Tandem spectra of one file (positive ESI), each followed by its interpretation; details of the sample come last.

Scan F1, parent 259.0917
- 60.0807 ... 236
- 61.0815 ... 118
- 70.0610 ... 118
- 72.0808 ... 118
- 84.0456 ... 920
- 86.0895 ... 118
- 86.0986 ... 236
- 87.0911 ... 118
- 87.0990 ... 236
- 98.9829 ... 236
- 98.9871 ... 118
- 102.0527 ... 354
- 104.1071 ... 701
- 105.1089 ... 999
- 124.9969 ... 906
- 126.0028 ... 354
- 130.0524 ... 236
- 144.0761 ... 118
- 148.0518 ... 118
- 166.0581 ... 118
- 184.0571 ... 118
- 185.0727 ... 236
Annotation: Small ions: 104.1071 C5H14NO+, 87.0911 C4H11N2+, 84.0456 C4H6NO+, 72.0808 C4H10N+, 60.0807 C3H10N+. Commonly read as 104.1071 (choline), 84.0456 (glutamate or glutamine fragment), though other structures fit. Retention time: 405 s.

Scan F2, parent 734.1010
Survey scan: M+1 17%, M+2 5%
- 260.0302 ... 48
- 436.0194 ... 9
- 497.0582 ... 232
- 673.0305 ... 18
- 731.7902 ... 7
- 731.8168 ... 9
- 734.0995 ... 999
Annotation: Formula candidates: C34H24NO18+ (score 0.16, explains 80%). Retention time: 384 s.

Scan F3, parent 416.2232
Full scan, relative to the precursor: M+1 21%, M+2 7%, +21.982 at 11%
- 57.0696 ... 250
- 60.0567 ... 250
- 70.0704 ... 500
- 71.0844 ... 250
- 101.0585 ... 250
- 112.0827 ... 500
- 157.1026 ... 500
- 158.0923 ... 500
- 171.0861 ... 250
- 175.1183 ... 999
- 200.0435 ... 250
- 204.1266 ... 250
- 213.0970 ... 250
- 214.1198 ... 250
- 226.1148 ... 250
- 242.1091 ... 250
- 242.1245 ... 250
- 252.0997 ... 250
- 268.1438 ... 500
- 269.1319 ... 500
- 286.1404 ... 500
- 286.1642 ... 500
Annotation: Small ions: 171.0861 C6H11N4O2+, 71.0844 C5H11+, 57.0696 C4H9+. Retention time: 390 s.

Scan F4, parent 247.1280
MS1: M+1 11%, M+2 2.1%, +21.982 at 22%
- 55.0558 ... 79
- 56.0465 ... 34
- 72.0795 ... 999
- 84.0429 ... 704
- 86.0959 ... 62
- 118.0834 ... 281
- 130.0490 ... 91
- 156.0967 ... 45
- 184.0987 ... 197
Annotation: C10H19N2O5+; most likely C10H18N2O5 as [M+H]+. No structure assigned. Class: Carboxylic acids and derivatives. This scan alone may not settle the call. Retention time: 383 s.
Possible structures for C10H18N2O5 [M+H]+ (probability): gamma-glutamylvaline, CC(C)C(NC(=O)CCC(N)C(=O)O)C(=O)O (0.18) | 2-amino-5-[[(1S)-1-carboxybutyl]amino]-5-oxopentanoic acid, CCCC(NC(=O)CCC(N)C(=O)O)C(=O)O (0.04) | Val-Glu, CC(C)C(N)C(=O)NC(CCC(=O)O)C(=O)O (0.04) | something else (0.74)
Peak formulas, by exact mass: 72.0795 C4H10N+ | 84.0429 C4H6NO+ | 86.0959 C5H12N+ | 130.0490 C5H8NO3+

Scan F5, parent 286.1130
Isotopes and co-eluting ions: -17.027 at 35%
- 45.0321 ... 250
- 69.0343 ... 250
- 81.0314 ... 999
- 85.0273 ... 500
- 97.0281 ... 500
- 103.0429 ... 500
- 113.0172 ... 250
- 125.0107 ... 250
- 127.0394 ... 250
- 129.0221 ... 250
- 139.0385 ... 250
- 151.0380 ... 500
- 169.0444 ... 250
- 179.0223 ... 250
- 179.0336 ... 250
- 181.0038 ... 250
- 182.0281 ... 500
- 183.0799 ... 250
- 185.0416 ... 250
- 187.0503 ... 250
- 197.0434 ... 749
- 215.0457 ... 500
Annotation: Small ions: 69.0343 C4H5O+, 45.0321 C2H5O+. Retention time: 395 s.

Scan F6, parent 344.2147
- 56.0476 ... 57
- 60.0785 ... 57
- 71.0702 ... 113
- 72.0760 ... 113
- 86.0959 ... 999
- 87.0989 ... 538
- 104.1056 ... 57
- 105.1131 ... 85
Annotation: Small ions: 105.1131 C3H13N4+, 104.1056 C5H14NO+, 86.0959 C5H12N+. Commonly read as 86.0959 (leucine or isoleucine immonium), though other structures fit. Retention time: 374 s.

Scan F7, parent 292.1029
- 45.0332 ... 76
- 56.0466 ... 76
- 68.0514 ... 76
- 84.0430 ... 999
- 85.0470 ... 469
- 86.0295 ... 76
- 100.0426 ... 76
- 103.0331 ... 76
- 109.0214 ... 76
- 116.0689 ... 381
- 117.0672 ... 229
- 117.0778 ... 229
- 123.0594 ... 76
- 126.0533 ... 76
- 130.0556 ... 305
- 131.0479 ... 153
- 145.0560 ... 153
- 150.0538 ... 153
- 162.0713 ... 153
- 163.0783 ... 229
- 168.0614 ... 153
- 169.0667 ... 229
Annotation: The ion is C11H18NO8+. This ion alone may not settle the call. Retention time: 377 s.

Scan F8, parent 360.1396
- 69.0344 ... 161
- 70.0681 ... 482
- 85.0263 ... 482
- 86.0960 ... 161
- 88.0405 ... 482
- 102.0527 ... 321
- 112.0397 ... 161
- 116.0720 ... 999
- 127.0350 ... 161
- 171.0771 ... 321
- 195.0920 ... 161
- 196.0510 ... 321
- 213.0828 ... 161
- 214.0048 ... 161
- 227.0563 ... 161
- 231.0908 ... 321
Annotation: Small ions: 112.0397 C5H6NO2+, 88.0405 C3H6NO2+, 86.0960 C5H12N+, 69.0344 C4H5O+. Commonly read as 86.0960 (leucine or isoleucine immonium), though other structures fit. Retention time: 407 s.

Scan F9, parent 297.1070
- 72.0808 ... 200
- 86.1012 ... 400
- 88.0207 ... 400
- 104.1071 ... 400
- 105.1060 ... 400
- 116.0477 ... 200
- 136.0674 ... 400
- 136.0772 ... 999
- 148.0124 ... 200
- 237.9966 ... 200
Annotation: Small ions: 104.1071 C5H14NO+, 72.0808 C4H10N+. Commonly read as 104.1071 (choline), though other structures fit. Retention time: 393 s.

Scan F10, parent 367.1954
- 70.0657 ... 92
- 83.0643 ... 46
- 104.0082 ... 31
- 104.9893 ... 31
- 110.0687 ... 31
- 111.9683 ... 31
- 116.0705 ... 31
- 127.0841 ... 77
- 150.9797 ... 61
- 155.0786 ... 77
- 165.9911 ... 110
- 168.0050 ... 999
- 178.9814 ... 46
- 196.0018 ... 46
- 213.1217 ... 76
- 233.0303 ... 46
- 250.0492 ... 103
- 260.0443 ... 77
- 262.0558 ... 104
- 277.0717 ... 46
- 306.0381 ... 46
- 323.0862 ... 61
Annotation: Best ion formula, uncertain: C17H27N4O5+. This spectrum alone may not be enough to confirm it. The spectrum may be mixed. Retention time: 402 s.
Possible structures for C17H26N4O5 [M+H]+ (probability): NCC(=O)N1CCCC1C(=O)N1CCCC1C(=O)N1CCCC1C(=O)O (0.39) | something else (0.61)
Peak formulas, by exact mass: 70.0657 C4H8N+ | 213.1217 C10H17N2O3+

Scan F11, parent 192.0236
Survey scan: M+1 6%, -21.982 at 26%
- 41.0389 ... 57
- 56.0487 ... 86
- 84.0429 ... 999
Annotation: Formula candidates: C8H6N3OS+ (score 0.23, explains 73%); C6H11NO2PS+ (score 0.14, explains 87%). Retention time: 399 s.

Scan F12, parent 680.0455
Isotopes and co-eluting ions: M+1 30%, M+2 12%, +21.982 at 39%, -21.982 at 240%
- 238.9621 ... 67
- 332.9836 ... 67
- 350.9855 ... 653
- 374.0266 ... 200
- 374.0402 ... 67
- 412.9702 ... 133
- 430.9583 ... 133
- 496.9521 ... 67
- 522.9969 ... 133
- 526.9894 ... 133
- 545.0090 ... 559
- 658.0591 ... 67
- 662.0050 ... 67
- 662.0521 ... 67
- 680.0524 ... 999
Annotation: Unassigned. Retention time: 390 s.

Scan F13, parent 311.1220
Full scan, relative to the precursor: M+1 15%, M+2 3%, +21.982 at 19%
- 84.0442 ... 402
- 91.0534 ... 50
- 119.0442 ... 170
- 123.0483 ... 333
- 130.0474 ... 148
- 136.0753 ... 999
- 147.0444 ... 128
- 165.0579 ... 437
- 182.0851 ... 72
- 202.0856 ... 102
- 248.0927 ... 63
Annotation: Likely Glutamyltyrosine, NC(CCC(=O)NC(Cc1ccc(O)cc1)C(=O)O)C(=O)O (C14H18N2O6, [M+H]+). Class: Carboxylic acids and derivatives. Retention time: 381 s.
Possible structures for C14H18N2O6 [M+H]+ (probability): Glutamyltyrosine, NC(CCC(=O)NC(Cc1ccc(O)cc1)C(=O)O)C(=O)O (0.89) | something else (0.11)
Peak formulas, by exact mass: 84.0442 C4H6NO+ | 91.0534 C7H7+ benzyl/tropylium | 119.0442 C3H7N2O3+ | 136.0753 C8H10NO+ tyrosine immonium | 147.0444 C9H7O2+ | 202.0856 C12H12NO2+ | 248.0927 C13H14NO4+ (CH5NO2 lost)

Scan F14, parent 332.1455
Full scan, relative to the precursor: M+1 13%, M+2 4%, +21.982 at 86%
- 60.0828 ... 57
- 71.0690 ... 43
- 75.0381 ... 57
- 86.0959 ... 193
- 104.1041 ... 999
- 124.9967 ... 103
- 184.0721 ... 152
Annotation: Small ions: 86.0959 C5H12N+. Retention time: 386 s.

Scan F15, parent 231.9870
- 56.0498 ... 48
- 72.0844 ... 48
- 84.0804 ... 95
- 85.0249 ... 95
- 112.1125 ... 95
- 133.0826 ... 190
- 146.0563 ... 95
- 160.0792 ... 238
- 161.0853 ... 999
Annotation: Unassigned. The spectrum may be mixed. Retention time: 393 s.

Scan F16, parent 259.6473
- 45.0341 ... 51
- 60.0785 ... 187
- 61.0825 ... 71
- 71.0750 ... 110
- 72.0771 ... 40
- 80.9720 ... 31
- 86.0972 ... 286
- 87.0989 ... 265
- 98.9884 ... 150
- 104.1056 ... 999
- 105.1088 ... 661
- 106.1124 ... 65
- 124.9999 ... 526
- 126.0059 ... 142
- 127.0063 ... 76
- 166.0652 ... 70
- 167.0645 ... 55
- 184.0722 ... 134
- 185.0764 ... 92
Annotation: Small ions: 45.0341 C2H5O+. Retention time: 375 s.

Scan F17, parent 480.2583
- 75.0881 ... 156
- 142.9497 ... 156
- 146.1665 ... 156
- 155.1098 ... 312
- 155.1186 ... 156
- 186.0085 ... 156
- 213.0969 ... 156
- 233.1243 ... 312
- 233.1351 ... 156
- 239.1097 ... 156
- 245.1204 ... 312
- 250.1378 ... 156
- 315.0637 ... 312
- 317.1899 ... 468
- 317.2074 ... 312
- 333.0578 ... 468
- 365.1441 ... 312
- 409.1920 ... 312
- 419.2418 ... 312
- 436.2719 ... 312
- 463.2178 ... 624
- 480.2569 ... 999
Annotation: Losses from the precursor: CO2 to 436.2719. Small ions: 155.1186 C8H15N2O+. Retention time: 400 s.

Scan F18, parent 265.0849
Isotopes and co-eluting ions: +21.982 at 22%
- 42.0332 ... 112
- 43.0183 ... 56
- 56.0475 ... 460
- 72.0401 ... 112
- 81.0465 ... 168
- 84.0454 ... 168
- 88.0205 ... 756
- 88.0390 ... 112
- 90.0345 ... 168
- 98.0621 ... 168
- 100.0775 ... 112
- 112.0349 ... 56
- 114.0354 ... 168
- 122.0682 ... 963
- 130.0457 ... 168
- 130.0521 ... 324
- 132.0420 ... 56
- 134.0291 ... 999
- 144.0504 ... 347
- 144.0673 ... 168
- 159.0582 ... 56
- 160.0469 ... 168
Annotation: C9H17N2O5S+; most likely C9H16N2O5S as [M+H]+. No structure assigned. Class: Carboxylic acids and derivatives. Retention time: 395 s.
Possible structures for C9H16N2O5S [M+H]+ (probability): N-Acetylcystathionine, CC(=O)NC(CSCCC(N)C(=O)O)C(=O)O (0.28) | something else (0.72)
Peak formulas, by exact mass: 42.0332 C2H4N+ | 43.0183 C2H3O+ | 84.0454 C4H6NO+ | 88.0205 C3H6NS+ | 88.0390 C3H6NO2+ | 90.0345 C6H4N+ | 159.0582 C6H11N2OS+

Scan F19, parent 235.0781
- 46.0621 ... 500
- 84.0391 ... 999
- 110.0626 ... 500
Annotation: The ion is C8H12N4NaO3+. This ion alone may not settle the call. Much of the strong signal is not assigned to this ion. Retention time: 398 s.

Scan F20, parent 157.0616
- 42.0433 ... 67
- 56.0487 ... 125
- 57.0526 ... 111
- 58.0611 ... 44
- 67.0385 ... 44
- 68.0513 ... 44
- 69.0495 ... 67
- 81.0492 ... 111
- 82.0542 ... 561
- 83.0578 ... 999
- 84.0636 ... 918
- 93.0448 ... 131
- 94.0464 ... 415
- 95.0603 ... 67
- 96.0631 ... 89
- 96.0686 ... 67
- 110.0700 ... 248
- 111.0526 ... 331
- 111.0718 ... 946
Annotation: Losses from the precursor: CH2O2 + H2O to 93.0448. Small ions: 95.0603 C5H7N2+, 56.0487 C3H6N+. Retention time: 382 s.

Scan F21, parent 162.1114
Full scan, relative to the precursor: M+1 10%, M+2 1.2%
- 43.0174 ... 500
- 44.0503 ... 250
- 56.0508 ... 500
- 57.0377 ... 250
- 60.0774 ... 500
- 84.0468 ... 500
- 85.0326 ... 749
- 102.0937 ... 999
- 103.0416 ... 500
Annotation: Small ions: 44.0503 C2H6N+, 43.0174 C2H3O+. Retention time: 386 s.

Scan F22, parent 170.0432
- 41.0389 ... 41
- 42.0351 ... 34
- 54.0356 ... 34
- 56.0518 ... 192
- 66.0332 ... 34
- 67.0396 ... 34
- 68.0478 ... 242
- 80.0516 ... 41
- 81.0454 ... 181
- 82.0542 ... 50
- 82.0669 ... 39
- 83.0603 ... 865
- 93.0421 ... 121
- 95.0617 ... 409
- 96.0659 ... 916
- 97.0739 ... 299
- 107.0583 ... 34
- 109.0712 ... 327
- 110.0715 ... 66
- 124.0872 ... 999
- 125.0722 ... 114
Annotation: No annotation. The spectrum may be mixed. Retention time: 399 s.

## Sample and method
Sample origin: Homo sapiens
Acquired on: ABI Sciex 6600 TripleTOF
Material: Cultured cells
Genotype: wild type
Strain: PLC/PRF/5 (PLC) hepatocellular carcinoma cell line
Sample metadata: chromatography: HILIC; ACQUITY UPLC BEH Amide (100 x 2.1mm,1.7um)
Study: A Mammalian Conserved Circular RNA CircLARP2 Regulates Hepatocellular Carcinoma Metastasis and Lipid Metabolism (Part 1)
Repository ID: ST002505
